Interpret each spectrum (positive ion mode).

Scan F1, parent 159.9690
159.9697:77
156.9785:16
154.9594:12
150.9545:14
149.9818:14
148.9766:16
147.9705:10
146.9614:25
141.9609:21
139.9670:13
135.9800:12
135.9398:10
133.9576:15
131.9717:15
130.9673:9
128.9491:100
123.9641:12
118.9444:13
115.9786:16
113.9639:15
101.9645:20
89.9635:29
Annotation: Likely inorganic or metal-containing ion. This scan alone may not settle the call. Retention time: 894 s.

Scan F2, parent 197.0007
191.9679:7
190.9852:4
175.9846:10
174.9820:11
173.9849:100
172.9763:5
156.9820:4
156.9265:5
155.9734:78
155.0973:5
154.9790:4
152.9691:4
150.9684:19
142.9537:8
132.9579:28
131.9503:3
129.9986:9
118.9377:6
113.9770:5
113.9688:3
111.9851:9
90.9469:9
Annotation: Likely inorganic or metal-containing ion. Retention time: 897 s.

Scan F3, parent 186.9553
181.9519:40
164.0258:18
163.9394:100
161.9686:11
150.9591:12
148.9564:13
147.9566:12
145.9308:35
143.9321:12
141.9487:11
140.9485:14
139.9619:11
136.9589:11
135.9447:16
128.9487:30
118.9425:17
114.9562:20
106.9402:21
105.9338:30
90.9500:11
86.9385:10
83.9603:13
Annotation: Likely inorganic or metal-containing ion. This scan alone may not settle the call. Retention time: 902 s.

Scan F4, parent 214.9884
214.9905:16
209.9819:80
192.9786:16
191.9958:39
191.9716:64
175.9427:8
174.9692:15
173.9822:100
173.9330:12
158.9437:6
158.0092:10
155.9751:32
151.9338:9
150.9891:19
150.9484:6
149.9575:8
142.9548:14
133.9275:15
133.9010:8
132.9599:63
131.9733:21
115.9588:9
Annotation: Likely inorganic or metal-containing ion. Retention time: 892 s.

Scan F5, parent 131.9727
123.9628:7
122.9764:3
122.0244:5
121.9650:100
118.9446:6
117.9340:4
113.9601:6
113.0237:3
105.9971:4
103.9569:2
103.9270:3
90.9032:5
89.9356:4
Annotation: Likely inorganic or metal-containing ion. Retention time: 897 s.

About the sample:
Source: Citrus sinensis
Mass spectrometer: maXis 4G
Run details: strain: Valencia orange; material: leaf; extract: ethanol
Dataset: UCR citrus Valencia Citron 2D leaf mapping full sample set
